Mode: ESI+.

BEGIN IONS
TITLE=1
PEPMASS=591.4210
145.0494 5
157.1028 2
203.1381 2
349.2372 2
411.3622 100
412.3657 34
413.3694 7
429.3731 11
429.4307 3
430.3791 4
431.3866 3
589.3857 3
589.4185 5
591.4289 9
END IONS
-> Tentatively CCC(CCC(C)C1CCC2C3C(=O)C=C4CC(OC5OC(CO)C(O)C(O)C5O)CCC4(C)C3CCC12C)C(C)C or a related isomer (C35H58O7, [M+H]+). Likely class: Steroids and steroid derivatives. Observed at 7.2 min.
Ranked candidates for C35H58O7 [M+H]+: CCC(CCC(C)C1CCC2C3C(=O)C=C4CC(OC5OC(CO)C(O)C(O)C5O)CCC4(C)C3CCC12C)C(C)C, p=58%; none of these, p=42%
Peak assignments: 145.0494 C6H9O4+; 411.3622 C29H47O+; 429.3731 C29H49O2+; 591.4289 C35H59O7+ precursor

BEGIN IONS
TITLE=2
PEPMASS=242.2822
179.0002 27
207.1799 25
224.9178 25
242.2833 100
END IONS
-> Ion formula probably C16H36N+. This scan alone may not settle the call. Observed at 7.3 min.

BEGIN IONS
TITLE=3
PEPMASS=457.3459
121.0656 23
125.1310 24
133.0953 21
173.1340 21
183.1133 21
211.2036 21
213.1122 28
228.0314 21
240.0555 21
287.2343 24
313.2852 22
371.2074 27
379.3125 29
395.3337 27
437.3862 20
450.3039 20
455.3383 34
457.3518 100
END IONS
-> Ion formula probably C24H50NaO6+. This ion alone may not settle the call. Observed at 7.3 min.

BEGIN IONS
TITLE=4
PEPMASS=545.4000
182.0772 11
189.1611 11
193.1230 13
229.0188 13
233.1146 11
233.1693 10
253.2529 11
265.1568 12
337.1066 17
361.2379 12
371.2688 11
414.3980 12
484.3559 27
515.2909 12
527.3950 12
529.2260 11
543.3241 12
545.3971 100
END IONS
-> Ion formula probably C28H58NaO8+. This ion alone may not settle the call. Observed at 7.3 min.

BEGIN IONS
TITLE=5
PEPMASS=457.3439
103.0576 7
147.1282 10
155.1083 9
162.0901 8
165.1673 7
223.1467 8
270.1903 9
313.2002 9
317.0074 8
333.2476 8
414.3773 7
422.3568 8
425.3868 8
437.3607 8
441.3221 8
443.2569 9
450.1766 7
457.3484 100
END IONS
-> Ion formula probably C24H50NaO6+. This ion alone may not settle the call. Observed at 7.4 min.

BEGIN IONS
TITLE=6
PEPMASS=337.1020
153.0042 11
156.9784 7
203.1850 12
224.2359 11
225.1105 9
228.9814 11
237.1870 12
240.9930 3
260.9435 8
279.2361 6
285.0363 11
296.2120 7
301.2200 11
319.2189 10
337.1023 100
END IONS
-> Ion formula probably C18H18NaO5+. This ion alone may not settle the call. Observed at 7.4 min.

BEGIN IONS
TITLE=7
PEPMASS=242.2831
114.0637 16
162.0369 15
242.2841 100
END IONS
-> Ion formula probably C16H36N+. This scan alone may not settle the call. Observed at 7.5 min.

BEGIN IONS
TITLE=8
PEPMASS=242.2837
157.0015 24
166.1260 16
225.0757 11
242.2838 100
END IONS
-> Ion formula probably C16H36N+. Observed at 7.5 min.

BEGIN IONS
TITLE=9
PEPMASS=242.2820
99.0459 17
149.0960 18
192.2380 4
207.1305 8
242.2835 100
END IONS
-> Ion formula probably C16H36N+. This scan alone may not settle the call. Observed at 7.7 min.

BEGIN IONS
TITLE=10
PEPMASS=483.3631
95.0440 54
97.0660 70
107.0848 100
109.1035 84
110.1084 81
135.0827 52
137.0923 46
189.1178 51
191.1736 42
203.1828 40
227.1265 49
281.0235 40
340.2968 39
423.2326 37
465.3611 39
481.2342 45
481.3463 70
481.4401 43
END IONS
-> Ion formula probably C28H51O6+. This ion alone may not settle the call. Much of the strong signal is not assigned to this ion. Observed at 7.7 min.

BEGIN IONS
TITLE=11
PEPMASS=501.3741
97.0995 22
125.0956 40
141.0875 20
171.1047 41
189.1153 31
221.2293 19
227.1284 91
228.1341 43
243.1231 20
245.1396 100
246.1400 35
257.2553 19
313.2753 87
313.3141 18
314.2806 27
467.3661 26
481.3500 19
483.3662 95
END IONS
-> Ion formula probably C28H53O7+. Observed at 7.8 min.

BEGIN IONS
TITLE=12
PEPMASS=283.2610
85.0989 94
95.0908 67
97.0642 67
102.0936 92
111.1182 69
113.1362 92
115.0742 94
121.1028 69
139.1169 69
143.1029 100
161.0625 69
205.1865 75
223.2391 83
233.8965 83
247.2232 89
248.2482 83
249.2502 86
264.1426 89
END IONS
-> Ion formula C18H35O2+; adduct and structure open. This scan alone may not settle the call. Much of the strong signal is not assigned to this ion. Observed at 7.8 min.

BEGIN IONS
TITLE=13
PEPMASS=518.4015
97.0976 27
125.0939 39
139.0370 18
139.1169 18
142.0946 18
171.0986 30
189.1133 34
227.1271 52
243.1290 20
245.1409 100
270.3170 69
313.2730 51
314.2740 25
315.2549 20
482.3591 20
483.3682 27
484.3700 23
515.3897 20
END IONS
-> Ion formula C28H56NO7+; adduct and structure open. This scan alone may not settle the call. Observed at 7.8 min.
Peak assignments: 189.1133 C9H17O4+; 227.1271 C12H19O4+; 270.3170 C18H40N+; 313.2730 C19H37O3+; 315.2549 C18H35O4+; 483.3682 C28H51O6+ (H2O + NH3 lost)

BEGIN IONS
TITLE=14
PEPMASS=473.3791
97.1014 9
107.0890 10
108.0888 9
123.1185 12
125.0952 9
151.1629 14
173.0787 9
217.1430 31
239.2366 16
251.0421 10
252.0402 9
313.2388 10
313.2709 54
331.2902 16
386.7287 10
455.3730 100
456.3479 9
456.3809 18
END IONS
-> Ion formula probably C27H53O6+. Observed at 7.8 min.
Peak assignments: 97.1014 C7H13+; 123.1185 C9H15+; 125.0952 C8H13O+; 217.1430 C11H21O4+; 239.2366 C16H31O+; 313.2388 C18H33O4+; 313.2709 C19H37O3+; 455.3730 C27H51O5+ (H2O lost)

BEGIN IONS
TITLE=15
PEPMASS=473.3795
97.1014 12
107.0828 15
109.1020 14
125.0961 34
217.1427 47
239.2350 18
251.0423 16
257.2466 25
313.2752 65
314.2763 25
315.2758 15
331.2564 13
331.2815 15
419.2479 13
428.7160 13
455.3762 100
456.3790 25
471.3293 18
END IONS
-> Ion formula probably C27H53O6+. Observed at 7.8 min.
Peak assignments: 97.1014 C7H13+; 109.1020 C8H13+; 125.0961 C8H13O+; 217.1427 C11H21O4+; 239.2350 C16H31O+; 257.2466 C16H33O2+; 313.2752 C19H37O3+; 331.2815 C19H39O4+; 455.3762 C27H51O5+ (H2O lost)

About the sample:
Mass spectrometer: maXis
Run details: method: reverse phase C18, positive ESI, Maxis Impact II; run type: blank
Project: Lululemon clothes study
Repository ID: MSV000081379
